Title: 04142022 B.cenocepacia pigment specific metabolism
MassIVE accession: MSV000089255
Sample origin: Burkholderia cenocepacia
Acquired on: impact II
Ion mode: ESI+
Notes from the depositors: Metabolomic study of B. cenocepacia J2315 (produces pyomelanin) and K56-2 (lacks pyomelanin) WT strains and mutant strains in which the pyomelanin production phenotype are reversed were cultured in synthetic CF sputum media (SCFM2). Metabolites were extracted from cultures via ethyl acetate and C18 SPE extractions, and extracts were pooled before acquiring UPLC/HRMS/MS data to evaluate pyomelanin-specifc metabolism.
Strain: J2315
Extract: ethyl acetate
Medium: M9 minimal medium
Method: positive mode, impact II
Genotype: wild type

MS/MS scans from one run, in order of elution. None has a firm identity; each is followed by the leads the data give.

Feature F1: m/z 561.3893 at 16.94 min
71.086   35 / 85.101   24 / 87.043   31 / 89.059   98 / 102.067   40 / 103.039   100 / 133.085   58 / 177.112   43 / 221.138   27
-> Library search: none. Ranked ion formulas (unconfirmed): C30H58O7P+ 0.41. Low-mass fragments fit 103.039 C4H7O3+, 89.059 C4H9O2+, 87.043 C4H7O2+, 85.101 C6H13+, 71.086 C5H11+. Commonly read as 89.059 (polyethylene glycol unit), though other structures fit.

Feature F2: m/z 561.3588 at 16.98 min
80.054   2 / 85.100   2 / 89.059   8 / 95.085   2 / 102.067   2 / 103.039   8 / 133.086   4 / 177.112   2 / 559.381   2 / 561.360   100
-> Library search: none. Formula: undetermined. Low-mass fragments fit 103.039 C4H7O3+, 95.085 C7H11+, 89.059 C4H9O2+, 85.100 C6H13+. Commonly read as 89.059 (polyethylene glycol unit), though other structures fit.

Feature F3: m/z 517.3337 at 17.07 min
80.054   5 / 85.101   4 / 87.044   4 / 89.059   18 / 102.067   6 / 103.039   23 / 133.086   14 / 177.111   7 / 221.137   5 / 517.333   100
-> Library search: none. Ranked ion formulas (unconfirmed): C27H49O9+ 0.22. Low-mass fragments fit 103.039 C4H7O3+, 89.059 C4H9O2+, 87.044 C4H7O2+, 85.101 C6H13+. Commonly read as 89.059 (polyethylene glycol unit), though other structures fit.

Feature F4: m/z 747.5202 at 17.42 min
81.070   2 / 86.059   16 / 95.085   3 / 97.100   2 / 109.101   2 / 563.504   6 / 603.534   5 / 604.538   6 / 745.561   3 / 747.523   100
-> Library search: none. Formula: undetermined. Low-mass fragments fit 97.100 C7H13+, 86.059 C4H8NO+, 81.070 C6H9+.

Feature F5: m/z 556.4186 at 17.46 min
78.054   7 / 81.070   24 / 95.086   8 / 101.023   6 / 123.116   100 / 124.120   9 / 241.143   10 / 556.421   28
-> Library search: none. Ranked ion formulas (unconfirmed): C31H58NO7+ 0.45. Low-mass fragments fit 123.116 C9H15+, 101.023 C4H5O3+, 95.086 C7H11+, 81.070 C6H9+, 78.054 C2H8NO2+.

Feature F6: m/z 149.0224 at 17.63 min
93.033   5 <C6H5O+ loss of C2O2> / 121.028   18 <C7H5O2+ loss of CO> / 149.023   100 <precursor>
-> Ion formula probably C8H5O3+.

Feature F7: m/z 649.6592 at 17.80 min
312.326   100 <C20H42NO+> / 313.329   23 / 314.331   3 / 338.341   12 <C22H44NO+> / 339.344   3
-> Ion formula probably C42H85N2O2+. Likely class: Fatty Acyls.

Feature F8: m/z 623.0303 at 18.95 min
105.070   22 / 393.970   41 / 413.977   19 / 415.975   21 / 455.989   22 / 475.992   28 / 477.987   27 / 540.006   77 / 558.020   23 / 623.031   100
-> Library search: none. Formula: undetermined. Low-mass fragments fit 105.070 C8H9+.

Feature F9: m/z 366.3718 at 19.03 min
69.070   6 <C5H9+> / 81.070   7 <C6H9+> / 83.085   15 <C6H11+> / 95.085   9 <C7H11+> / 97.101   13 <C7H13+> / 100.075   8 <C5H10NO+> / 111.080   6 <C7H11O+> / 111.117   6 <C8H15+> / 349.346   20 <C24H45O+ loss of NH3> / 366.372   100 <precursor>
-> Likely formula C24H47NO ([M+H]+, ion C24H48NO+).

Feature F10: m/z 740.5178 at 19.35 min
83.086   7 <C6H11+> / 95.085   10 <C7H11+> / 97.101   5 <C7H13+> / 120.966   46 / 178.024   14 <C3H10NNaO4P+> / 239.237   6 <C16H31O+> / 563.505   28 <C36H67O4+> / 564.509   9 / 585.485   11 / 740.518   100 <precursor>
-> Composition C39H76NNaO8P+; not identified further. Likely class: Glycerophospholipids.

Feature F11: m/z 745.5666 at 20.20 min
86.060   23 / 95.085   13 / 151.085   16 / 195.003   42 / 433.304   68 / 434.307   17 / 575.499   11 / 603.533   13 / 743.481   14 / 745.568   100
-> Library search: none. Formula: undetermined. Low-mass fragments fit 95.085 C7H11+, 86.060 C4H8NO+.

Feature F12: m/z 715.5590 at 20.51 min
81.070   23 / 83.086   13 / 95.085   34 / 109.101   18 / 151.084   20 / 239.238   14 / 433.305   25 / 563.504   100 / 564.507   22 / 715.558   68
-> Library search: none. Formula: undetermined. Low-mass fragments fit 109.101 C8H13+, 95.085 C7H11+, 83.086 C6H11+, 81.070 C6H9+.

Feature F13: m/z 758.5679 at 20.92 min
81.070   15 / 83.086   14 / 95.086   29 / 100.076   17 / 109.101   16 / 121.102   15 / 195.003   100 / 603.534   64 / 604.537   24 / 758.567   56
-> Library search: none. Ranked ion formulas (unconfirmed): C42H81NO8P+ 0.56. Top candidate: [M+H]+ of C42H80NO8P. Under C42H81NO8P+: fragment formulas: 603.534 C39H71O4+, 195.003 C5H8O6P+, 121.102 C9H13+, 109.101 C8H13+, 100.076 C5H10NO+, 95.086 C7H11+, 83.086 C6H11+, 81.070 C6H9+.

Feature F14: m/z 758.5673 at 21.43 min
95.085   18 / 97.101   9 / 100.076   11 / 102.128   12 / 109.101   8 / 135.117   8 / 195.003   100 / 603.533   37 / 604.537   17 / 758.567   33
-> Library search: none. Formula: undetermined. Low-mass fragments fit 135.117 C10H15+, 109.101 C8H13+, 102.128 C6H16N+, 97.101 C7H13+, 95.085 C7H11+.

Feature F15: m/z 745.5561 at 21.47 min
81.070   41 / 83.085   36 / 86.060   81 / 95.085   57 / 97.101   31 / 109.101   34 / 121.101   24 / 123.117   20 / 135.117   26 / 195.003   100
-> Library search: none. Formula: undetermined. Low-mass fragments fit 135.117 C10H15+, 123.117 C9H15+, 121.101 C9H13+, 109.101 C8H13+, 97.101 C7H13+, 95.085 C7H11+, 86.060 C4H8NO+, 83.085 C6H11+, 81.070 C6H9+.

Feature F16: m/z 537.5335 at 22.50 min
254.249   1 / 281.295   13 <C18H37N2+> / 282.280   100 <C18H36NO+> / 283.283   18 / 299.305   5 <C18H39N2O+> / 537.535   19 <precursor>
-> [M+H]+ of C34H68N2O2; a weak lead is N-[2-(hexadecanoylamino)ethyl]hexadecanamide, CCCCCCCCCCCCCCCC(=O)NCCNC(=O)CCCCCCCCCCCCCCC or something close to it.
Chance of each structure for C34H68N2O2 [M+H]+: 0.68 N-[2-(hexadecanoylamino)ethyl]hexadecanamide, CCCCCCCCCCCCCCCC(=O)NCCNC(=O)CCCCCCCCCCCCCCC; 0.32 something else
